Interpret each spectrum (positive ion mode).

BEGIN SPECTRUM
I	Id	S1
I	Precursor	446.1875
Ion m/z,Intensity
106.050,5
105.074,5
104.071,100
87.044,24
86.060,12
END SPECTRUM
Fragments with one fitting formula: 106.050 C3H8NO3+, 104.071 C4H10NO2+, 87.044 C4H7O2+, 86.060 C4H8NO+. Candidate ion formulas, none certain: C16H32NO13+, score 0.70. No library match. tR 0.3 min.

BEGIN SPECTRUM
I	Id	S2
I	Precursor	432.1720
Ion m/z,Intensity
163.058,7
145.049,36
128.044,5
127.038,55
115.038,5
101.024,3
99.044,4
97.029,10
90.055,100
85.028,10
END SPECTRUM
Fragments with one fitting formula: 97.029 C5H5O2+, 90.055 C3H8NO2+, 85.028 C4H5O2+. Formula: undetermined. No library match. tR 0.3 min.

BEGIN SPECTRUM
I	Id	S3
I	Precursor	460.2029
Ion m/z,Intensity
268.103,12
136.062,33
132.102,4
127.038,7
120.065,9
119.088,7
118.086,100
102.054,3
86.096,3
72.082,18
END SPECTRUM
Fragments with one fitting formula: 136.062 C5H6N5+, 120.065 C4H10NO3+, 118.086 C5H12NO2+. Commonly read as 136.062 (protonated adenine), though other structures fit. Formula: undetermined. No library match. tR 0.4 min.

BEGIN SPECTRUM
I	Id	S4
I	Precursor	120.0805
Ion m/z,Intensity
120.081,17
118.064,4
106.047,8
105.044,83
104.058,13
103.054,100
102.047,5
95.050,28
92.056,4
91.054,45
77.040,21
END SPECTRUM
The ion is C8H10N+. May be an in-source fragment. tR 0.4 min.

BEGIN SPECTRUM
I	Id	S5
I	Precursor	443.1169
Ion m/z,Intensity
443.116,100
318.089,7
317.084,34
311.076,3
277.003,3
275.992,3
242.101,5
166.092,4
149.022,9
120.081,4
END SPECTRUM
Fragments with one fitting formula: 120.081 C8H10N+. Formula: undetermined. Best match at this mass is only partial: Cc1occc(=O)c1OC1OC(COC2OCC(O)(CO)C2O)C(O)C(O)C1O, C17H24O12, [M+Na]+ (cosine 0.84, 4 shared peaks). tR 0.6 min.

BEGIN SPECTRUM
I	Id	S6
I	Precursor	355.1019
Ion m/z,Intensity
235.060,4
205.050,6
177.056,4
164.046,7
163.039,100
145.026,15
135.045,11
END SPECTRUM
[M+H]+ of C16H18O9, probably Chlorogenic Acid, O=C(C=Cc1ccc(O)c(O)c1)OC1CC(O)(C(=O)O)CC(O)C1O. Class: Cinnamic acids and derivatives. (p = 0.86). tR 1.6 min.
Structure candidates for C16H18O9 [M+H]+, most likely first: Chlorogenic Acid, O=C(C=Cc1ccc(O)c(O)c1)OC1CC(O)(C(=O)O)CC(O)C1O (0.86); Cryptochlorogenic acid, O=C(C=Cc1ccc(O)c(O)c1)OC1C(O)CC(O)(C(=O)O)CC1O (0.04); none of these (0.10)
Peak formulas, by exact mass: 163.039: C9H7O3+ caffeoyl acylium

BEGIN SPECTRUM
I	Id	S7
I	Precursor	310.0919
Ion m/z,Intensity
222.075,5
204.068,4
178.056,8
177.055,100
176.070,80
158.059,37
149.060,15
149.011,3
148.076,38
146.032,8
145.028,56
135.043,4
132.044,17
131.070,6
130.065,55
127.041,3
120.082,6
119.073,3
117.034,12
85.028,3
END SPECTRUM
Likely formula C14H15NO7 ([M+H]+, ion C14H16NO7+). (p = 0.83). tR 3.1 min.
Structure candidates for C14H15NO7 [M+H]+, most likely first: Feruloylaspartic acid, COc1cc(C=CC(=O)NC(CC(=O)O)C(=O)O)ccc1O (0.41); COc1cc(C=CC(=O)OCC=CCO[N+](=O)[O-])ccc1O (0.05); none of these (0.54)
Peak formulas, by exact mass: 117.034: C8H5O+; 130.065: C9H8N+; 132.044: C8H6NO+; 135.043: C8H7O2+; 145.028: C9H5O2+; 148.076: C9H10NO+; 149.060: C9H9O2+; 158.059: C10H8NO+; 176.070: C10H10NO2+; 177.055: C10H9O3+; 222.075: C11H12NO4+

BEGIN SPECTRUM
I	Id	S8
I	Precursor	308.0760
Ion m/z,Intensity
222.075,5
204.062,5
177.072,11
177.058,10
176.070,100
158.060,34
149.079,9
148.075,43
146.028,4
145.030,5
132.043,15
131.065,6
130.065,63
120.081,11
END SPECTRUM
Likely formula C14H13NO7 ([M+H]+, ion C14H14NO7+). (p = 0.88). tR 3.2 min.
Peak formulas, by exact mass: 120.081: C8H10N+; 130.065: C9H8N+; 132.043: C8H6NO+; 148.075: C9H10NO+; 158.060: C10H8NO+; 176.070: C10H10NO2+; 222.075: C11H12NO4+

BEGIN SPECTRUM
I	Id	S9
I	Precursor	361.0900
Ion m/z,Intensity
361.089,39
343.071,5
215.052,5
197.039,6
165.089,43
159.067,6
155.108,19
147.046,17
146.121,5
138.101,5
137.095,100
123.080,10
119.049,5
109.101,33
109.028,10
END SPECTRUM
Fragments with one fitting formula: 123.080 C8H11O+, 109.101 C8H13+. Formula: undetermined. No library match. tR 3.2 min.

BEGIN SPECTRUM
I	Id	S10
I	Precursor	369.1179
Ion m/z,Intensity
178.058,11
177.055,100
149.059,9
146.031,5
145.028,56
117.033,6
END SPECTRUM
[M+H]+ of C17H20O9; best candidate, uncertain: 3-O-Feruloylquinic acid, COc1cc(C=CC(=O)OC2CC(O)(C(=O)O)CC(O)C2O)ccc1O. Class: Organooxygen compounds. (p = 0.68). tR 3.4 min.
Structure candidates for C17H20O9 [M+H]+, most likely first: 3-O-Feruloylquinic acid, COc1cc(C=CC(=O)OC2CC(O)(C(=O)O)CC(O)C2O)ccc1O (0.68); COc1ccc(C=CC(=O)OC2CC(O)(C(=O)O)CC(O)C2O)cc1O (0.08); 4-Feruloylquinic acid, COc1cc(C=CC(=O)OC2C(O)CC(O)(C(=O)O)CC2O)ccc1O (0.04); none of these (0.20)
Peak formulas, by exact mass: 117.033: C8H5O+; 145.028: C9H5O2+; 149.059: C9H9O2+; 177.055: C10H9O3+

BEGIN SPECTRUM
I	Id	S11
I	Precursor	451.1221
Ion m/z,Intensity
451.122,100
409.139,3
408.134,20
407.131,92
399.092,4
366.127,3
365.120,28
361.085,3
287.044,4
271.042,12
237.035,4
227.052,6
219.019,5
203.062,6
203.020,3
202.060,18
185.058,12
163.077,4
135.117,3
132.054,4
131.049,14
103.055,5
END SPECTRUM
Likely formula C19H24O11 ([M+Na]+, ion C19H24NaO11+). (p = 0.90). tR 3.4 min.
Structure candidates for C19H24O11 [M+Na]+, most likely first: COc1cc(C=CCO)ccc1OC1OC(COC(=O)CC(=O)O)C(O)C(O)C1O (in silico) (0.19); none of these (0.81)
Peak formulas, by exact mass: 103.055: C8H7+; 131.049: C9H7O+; 185.058: C10H10NaO2+; 202.060: C10H11NaO3+•; 227.052: C8H12NaO6+; 271.042: C9H12NaO8+; 365.120: C16H22NaO8+; 399.092: C17H19O11+; 407.131: C18H24NaO9+; 451.122: precursor

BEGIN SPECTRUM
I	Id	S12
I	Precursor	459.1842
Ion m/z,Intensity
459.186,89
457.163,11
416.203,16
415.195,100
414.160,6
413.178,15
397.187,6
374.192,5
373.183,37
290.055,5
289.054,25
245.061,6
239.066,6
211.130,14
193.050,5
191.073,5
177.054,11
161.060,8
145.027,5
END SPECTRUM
Precursor loses CO2 to 415.195, CH2O2 to 413.178, C3H2O3 to 373.183. Formula: undetermined. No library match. tR 3.4 min.

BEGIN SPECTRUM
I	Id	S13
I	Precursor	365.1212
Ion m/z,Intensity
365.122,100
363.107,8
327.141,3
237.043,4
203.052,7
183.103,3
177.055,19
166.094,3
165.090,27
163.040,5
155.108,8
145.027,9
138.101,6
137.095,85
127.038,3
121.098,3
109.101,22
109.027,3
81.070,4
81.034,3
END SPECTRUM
Best ion formula, uncertain: C16H22NaO8+. This ion alone may not settle the call. (p = 0.70). tR 3.4 min.
Peak formulas, by exact mass: 81.070: C6H9+; 109.101: C8H13+; 137.095: C9H13O+; 145.027: C7H6NaO2+; 165.090: C10H13O2+; 203.052: C6H12NaO6+; 365.122: precursor

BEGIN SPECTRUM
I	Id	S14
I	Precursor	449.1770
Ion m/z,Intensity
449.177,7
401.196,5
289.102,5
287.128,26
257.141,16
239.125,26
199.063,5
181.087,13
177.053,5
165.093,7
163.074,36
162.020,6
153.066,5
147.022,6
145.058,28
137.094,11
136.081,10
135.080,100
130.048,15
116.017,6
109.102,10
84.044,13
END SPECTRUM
Likely formula C21H30O9 ([M+Na]+, ion C21H30NaO9+). A better scan would help confirm this. (p = 0.89). tR 3.8 min.
Peak formulas, by exact mass: 109.102: C8H13+; 135.080: C9H11O+; 137.094: C7H14NaO+; 177.053: C8H10NaO3+; 239.125: C11H20NaO4+; 287.128: C17H19O4+; 449.177: precursor

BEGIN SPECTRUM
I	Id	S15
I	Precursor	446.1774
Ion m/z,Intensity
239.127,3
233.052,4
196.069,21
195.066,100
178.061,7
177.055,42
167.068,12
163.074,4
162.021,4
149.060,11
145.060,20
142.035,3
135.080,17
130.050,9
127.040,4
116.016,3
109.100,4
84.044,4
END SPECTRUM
Fragments with one fitting formula: 145.060 C5H9N2O3+, 130.050 C5H8NO3+. Formula: undetermined. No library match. tR 3.9 min.

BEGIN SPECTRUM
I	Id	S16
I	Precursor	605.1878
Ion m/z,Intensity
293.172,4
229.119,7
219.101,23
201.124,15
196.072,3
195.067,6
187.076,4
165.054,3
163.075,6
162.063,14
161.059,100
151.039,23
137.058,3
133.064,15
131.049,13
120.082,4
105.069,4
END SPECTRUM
Best ion formula, uncertain: C29H33O14+. (p = 0.74). tR 3.9 min.
Peak formulas, by exact mass: 131.049: C9H7O+; 133.064: C9H9O+; 151.039: C8H7O3+; 161.059: C10H9O2+; 163.075: C10H11O2+; 187.076: C12H11O2+; 219.101: C13H15O3+

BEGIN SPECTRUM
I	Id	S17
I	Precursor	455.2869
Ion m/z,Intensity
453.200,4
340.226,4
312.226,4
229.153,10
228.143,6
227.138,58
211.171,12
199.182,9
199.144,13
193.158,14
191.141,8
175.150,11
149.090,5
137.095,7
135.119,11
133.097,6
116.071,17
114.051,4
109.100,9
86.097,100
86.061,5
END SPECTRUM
Fragments with one fitting formula: 133.097 C5H13N2O2+, 86.097 C5H12N+. Commonly read as 86.097 (leucine or isoleucine immonium), though other structures fit. Formula: undetermined. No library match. tR 4.4 min.

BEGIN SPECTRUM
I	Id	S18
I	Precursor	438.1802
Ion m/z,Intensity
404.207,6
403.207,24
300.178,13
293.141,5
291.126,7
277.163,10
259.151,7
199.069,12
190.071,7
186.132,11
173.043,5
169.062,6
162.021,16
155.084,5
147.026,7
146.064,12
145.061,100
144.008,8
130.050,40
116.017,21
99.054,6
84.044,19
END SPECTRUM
Fragments with one fitting formula: 145.061 C5H9N2O3+, 130.050 C5H8NO3+, 84.044 C4H6NO+. Commonly read as 84.044 (glutamate or glutamine fragment), though other structures fit. Candidate ion formulas, none certain: C19H28N5O5S+, score 0.24. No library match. tR 4.7 min.

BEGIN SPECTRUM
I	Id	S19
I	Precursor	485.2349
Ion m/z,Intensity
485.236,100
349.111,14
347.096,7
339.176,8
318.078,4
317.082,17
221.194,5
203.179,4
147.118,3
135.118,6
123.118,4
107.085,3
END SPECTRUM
Precursor loses C6H10O4 to 339.176. Fragments with one fitting formula: 107.085 C8H11+. Formula: undetermined. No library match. tR 4.7 min.

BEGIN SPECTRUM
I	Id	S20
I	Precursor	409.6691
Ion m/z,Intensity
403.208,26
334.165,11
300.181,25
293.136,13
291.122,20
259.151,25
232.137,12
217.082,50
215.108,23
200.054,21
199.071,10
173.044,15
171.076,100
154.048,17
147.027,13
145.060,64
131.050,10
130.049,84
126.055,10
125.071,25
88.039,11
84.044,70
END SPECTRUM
Fragments with one fitting formula: 171.076 C7H11N2O3+, 145.060 C5H9N2O3+, 130.049 C5H8NO3+, 126.055 C6H8NO2+, 125.071 C6H9N2O+, 88.039 C3H6NO2+, 84.044 C4H6NO+. Commonly read as 84.044 (glutamate or glutamine fragment), though other structures fit. Formula: undetermined. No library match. tR 4.7 min.

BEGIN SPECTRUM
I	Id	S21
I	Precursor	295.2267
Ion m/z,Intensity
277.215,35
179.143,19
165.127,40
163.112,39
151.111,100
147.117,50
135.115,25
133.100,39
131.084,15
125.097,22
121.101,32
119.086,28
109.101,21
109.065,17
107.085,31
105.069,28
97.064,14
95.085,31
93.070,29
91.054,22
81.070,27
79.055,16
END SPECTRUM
A weak lead: FA 18:3;O, C18H30O3, [M+H]+. (p = 0.68). tR 5.2 min.
Peak formulas, by exact mass: 79.055: C6H7+; 81.070: C6H9+; 91.054: C7H7+; 93.070: C7H9+; 95.085: C7H11+; 97.064: C6H9O+; 105.069: C8H9+; 107.085: C8H11+; 109.065: C7H9O+; 109.101: C8H13+; 119.086: C9H11+; 121.101: C9H13+; 125.097: C8H13O+; 131.084: C10H11+; 133.100: C10H13+; 147.117: C11H15+; 151.111: C10H15O+; 163.112: C11H15O+; 165.127: C11H17O+; 179.143: C12H19O+; 277.215: C18H29O2+

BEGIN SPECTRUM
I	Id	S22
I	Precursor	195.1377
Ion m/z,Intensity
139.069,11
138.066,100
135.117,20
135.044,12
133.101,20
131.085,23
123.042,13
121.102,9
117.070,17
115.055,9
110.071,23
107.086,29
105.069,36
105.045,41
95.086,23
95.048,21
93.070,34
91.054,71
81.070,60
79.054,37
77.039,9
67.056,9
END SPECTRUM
The ion is C12H19O2+. (p = 1.00). tR 5.2 min.
Structure candidates for C12H18O2 [M+H]+, most likely first: C=C(C)C1CC=C(C)C(OC(C)=O)C1 (0.11); Myrtenyl acetate, CC(=O)OCC1=CCC2CC1C2(C)C (0.08); none of these (0.81)
Peak formulas, by exact mass: 77.039: C6H5+; 79.054: C6H7+; 81.070: C6H9+; 91.054: C7H7+; 93.070: C7H9+; 95.048: C6H7O+; 95.086: C7H11+; 105.069: C8H9+; 107.086: C8H11+; 115.055: C9H7+; 117.070: C9H9+; 121.102: C9H13+; 131.085: C10H11+; 133.101: C10H13+; 135.117: C10H15+

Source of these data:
Source given for the study: food metagenome
Instrument: maXis
Study design: Untargeted LC-MS/MS metabolomics of non-fermented liquid foods and beverages such as sauces, juices, milks and sodas, from the Global FoodOmics project. Samples are ethanol extracts of diverse food items, with blanks and a standard mix as controls.
Method: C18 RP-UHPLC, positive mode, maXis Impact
Material: Carrot_juice
Extract: ethanol
Data set: GFOP - Food - Plate8 normalLQ
